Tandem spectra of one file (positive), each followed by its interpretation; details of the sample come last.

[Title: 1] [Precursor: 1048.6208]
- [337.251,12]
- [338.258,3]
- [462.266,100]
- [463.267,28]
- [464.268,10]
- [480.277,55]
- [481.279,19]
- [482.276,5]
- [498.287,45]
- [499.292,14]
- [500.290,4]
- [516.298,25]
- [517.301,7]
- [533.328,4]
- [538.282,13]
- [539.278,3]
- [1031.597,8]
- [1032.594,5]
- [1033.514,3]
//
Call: Ion formula probably C52H94N3O14S2+. This ion alone may not settle the call. Estimated probability 0.89. Retention time: 4.1 min.
Fragment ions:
- 1031.597 C52H91N2O14S2+ (NH3 lost)

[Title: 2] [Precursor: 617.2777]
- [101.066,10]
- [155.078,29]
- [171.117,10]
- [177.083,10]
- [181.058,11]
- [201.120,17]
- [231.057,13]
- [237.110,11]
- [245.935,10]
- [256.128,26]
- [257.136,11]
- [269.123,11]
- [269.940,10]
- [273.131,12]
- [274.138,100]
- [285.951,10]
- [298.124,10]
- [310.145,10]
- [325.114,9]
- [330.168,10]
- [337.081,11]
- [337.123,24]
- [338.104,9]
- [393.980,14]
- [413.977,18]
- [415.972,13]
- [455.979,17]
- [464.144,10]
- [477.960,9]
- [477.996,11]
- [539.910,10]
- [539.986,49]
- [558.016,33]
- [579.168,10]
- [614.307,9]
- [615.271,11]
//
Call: Likely formula C25H40N6O12 ([M+H]+, ion C25H41N6O12+). Likely class: Polypeptides. This scan alone may not settle the call. Estimated probability 0.86. Retention time: 2.6 min.
Fragment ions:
- 310.145 C19H20NO3+
- 274.138 C11H20N3O5+
- 256.128 C11H18N3O4+
- 171.117 C13H15+

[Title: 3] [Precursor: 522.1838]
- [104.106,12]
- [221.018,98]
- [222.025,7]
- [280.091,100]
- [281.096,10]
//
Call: Candidate ion formulas, none certain: C20H33N3O11P+ (97% of fragment height). Fragments with one fitting formula: 104.106 C5H14NO+. Retention time: 0.6 min.

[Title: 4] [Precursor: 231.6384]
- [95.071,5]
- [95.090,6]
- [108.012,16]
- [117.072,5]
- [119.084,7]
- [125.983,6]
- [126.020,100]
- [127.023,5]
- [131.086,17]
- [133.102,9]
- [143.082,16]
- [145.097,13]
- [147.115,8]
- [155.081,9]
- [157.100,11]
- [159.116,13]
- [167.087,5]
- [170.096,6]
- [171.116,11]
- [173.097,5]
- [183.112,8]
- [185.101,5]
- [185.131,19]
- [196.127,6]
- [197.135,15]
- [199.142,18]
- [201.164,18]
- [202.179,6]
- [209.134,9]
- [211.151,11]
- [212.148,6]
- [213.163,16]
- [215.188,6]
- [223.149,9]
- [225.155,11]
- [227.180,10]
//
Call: Not annotated. Retention time: 3.9 min.

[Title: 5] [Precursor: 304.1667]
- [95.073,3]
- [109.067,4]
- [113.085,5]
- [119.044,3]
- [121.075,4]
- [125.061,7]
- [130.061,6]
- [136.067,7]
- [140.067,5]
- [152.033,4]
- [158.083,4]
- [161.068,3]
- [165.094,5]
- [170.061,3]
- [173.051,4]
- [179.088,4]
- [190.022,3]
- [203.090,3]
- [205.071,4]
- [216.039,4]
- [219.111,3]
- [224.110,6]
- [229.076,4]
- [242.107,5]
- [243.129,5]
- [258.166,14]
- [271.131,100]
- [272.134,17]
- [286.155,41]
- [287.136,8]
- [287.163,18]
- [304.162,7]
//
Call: Candidate ion formulas, none certain: C14H27NO4P+ (50% of fragment height); C16H22N3O3+ (51% of fragment height). The first would be C14H26NO4P as [M+H]+. Fragments with one fitting formula: 125.061 C7H9O2+. Retention time: 1.0 min.

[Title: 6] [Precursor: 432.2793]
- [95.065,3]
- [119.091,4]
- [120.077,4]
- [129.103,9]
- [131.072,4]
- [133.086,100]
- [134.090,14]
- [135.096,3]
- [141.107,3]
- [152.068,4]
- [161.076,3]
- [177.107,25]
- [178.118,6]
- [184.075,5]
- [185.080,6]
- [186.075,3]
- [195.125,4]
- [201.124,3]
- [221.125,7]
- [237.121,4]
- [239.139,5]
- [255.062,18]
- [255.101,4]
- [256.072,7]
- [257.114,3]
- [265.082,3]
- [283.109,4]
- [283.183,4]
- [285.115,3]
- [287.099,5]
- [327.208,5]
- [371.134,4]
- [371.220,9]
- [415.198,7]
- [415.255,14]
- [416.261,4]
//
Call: Likely Nonaethylene glycol, OCCOCCOCCOCCOCCOCCOCCOCCOCCO (C18H38O10, [M+NH4]+). Likely class: Organooxygen compounds. This scan alone may not settle the call. Estimated probability 0.86. Retention time: 2.9 min.
Ranked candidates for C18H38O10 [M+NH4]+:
- 86% Nonaethylene glycol, OCCOCCOCCOCCOCCOCCOCCOCCOCCO
- 14% not listed
Fragment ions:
- 415.255 C18H39O10+ (NH3 lost)
- 185.080 C9H13O4+
- 184.075 C12H10NO+
- 133.086 C6H13O3+ from *CCOCCOCCO

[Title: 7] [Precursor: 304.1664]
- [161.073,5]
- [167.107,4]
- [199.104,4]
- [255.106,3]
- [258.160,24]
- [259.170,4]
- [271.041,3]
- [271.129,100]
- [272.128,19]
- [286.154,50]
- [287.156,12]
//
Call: Candidate ion formulas, none certain: C16H22N3O3+ (61% of fragment height). The first would be C16H21N3O3 as [M+H]+. If C16H22N3O3+: peaks explained: 286.154 C16H20N3O2+, 258.160 C15H20N3O+. Neutral losses: CH2O2 to 258.160. Retention time: 1.2 min.

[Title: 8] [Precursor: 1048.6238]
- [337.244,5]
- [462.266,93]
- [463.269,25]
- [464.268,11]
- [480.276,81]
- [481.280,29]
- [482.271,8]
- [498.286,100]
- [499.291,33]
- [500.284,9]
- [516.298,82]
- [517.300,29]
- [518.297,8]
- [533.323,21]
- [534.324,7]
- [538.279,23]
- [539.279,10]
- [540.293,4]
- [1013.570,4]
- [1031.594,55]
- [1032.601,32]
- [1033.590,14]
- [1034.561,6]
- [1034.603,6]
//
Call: Ion formula probably C52H94N3O14S2+. This ion alone may not settle the call. Estimated probability 0.88. Retention time: 4.1 min.
Fragment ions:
- 1034.603 C51H92N3O14S2+ (CH2 lost)
- 1031.594 C52H91N2O14S2+ (NH3 lost)
- 1013.570 C52H89N2O13S2+ (H2O + NH3 lost)

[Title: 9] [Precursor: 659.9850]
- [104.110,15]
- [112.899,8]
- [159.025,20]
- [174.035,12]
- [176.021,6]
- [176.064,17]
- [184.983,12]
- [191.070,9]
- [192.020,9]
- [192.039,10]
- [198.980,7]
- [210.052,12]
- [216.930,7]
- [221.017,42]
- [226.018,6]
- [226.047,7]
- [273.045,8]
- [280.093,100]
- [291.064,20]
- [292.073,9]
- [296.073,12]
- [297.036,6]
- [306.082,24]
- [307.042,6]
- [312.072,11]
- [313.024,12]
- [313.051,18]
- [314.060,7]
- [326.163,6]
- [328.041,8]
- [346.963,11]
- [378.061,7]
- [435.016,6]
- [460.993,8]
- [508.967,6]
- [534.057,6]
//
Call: Reads as inorganic or metal-containing ion. This scan alone may not settle the call. Estimated probability 0.53. Retention time: 0.4 min.

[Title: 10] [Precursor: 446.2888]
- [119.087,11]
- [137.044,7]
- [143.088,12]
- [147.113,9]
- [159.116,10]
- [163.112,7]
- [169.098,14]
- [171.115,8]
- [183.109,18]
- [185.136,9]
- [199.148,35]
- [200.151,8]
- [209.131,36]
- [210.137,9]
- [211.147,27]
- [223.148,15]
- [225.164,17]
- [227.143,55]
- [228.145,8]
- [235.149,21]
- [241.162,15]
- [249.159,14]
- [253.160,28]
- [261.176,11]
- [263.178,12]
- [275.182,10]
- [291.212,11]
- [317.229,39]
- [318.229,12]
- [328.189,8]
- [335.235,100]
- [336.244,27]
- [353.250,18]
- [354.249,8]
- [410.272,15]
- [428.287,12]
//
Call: Ion formula C26H40NO5+; adduct and structure open. This scan alone may not settle the call. Estimated probability 0.92. Retention time: 4.3 min.
Fragment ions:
- 410.272 C26H36NO3+ (2 H2O lost)
- 335.235 C24H31O+
- 328.189 C20H26NO3+
- 318.229 C16H32NO5+
- 253.160 C18H21O+
- 235.149 C18H19+
- 227.143 C16H19O+
- 225.164 C17H21+
- 223.148 C17H19+
- 211.147 C16H19+
- 209.131 C16H17+
- 199.148 C15H19+
- 171.115 C13H15+
- 163.112 C11H15O+
- 159.116 C12H15+
- 137.044 C4H9O5+

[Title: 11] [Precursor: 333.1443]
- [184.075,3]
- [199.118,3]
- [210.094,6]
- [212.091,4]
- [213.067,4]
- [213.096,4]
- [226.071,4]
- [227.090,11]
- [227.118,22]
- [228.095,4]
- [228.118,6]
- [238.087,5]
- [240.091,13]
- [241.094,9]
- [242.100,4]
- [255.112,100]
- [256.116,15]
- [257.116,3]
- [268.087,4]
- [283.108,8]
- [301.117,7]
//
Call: Likely formula C17H20N2O5 ([M+H]+, ion C17H21N2O5+). Estimated probability 0.87. Retention time: 3.6 min.
Fragment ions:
- 301.117 C16H17N2O4+ (CH4O lost)
- 283.108 C16H15N2O3+ (CH6O2 lost)
- 255.112 C15H15N2O2+ (C2H6O3 lost)
- 238.087 C15H12NO2+ (C2H9NO3 lost)
- 227.118 C14H15N2O+
- 227.090 C11H15O5+
- 226.071 C10H12NO5+

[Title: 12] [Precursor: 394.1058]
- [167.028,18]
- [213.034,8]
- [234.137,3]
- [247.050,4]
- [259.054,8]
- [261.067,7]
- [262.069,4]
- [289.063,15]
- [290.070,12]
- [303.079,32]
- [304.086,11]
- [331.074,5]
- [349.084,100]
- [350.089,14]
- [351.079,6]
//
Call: Ion formula probably C17H20N3O6S+. Estimated probability 0.59. Retention time: 3.4 min.
Fragment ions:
- 349.084 C16H17N2O5S+ (CH3NO lost)
- 331.074 C16H15N2O4S+ (CH5NO2 lost)
- 303.079 C15H15N2O3S+ (C2H5NO3 lost)
- 290.070 C11H16NO6S+
- 259.054 C13H11N2O2S+
- 167.028 C7H7N2OS+

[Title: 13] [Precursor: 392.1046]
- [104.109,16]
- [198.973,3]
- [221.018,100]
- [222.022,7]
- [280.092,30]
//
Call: Not annotated. Retention time: 0.3 min.

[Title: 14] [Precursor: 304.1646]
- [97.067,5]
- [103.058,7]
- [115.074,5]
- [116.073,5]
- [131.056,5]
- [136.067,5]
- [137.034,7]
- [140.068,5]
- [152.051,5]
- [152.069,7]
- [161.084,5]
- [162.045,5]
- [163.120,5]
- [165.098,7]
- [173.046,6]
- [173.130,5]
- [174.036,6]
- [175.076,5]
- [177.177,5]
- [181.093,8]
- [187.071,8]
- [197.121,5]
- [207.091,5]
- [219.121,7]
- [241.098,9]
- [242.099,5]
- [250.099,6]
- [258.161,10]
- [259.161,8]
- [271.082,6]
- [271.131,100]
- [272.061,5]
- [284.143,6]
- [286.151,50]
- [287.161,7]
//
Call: Ion formula probably C16H22N3O3+. Estimated probability 0.54. Retention time: 0.8 min.
Fragment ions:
- 258.161 C15H20N3O+ (CH2O2 lost)
- 241.098 C14H13N2O2+ (C2H9NO lost)
- 207.091 C14H11N2+ (C2H11NO3 lost)
- 175.076 C11H11O2+
- 137.034 C6H5N2O2+

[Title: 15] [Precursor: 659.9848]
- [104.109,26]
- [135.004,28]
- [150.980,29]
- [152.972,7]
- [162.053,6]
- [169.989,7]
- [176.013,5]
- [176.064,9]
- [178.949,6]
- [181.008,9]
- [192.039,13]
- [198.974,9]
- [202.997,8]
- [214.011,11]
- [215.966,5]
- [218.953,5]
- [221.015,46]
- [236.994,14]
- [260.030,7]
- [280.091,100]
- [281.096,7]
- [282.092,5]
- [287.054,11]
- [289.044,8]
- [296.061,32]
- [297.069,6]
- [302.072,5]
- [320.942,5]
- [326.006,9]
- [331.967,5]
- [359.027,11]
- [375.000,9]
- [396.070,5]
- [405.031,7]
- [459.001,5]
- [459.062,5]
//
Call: Reads as inorganic or metal-containing ion. This scan alone may not settle the call. Estimated probability 0.56. Retention time: 0.4 min.

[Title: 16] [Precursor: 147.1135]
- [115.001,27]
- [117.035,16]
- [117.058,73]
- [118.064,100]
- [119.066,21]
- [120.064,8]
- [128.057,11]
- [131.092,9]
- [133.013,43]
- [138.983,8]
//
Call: Ion formula C6H15N2O2+; adduct and structure open. Some main peaks are unassigned, so the spectrum may be mixed. Retention time: 3.1 min.

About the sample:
Source given for the study: animalia
MS platform: maXis
Preparation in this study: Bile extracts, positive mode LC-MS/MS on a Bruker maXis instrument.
Material: bile
Method: positive mode LC-MS/MS, maXis
Dataset: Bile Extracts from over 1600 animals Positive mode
Tags: Bile Acids, Animals, Bile Salts
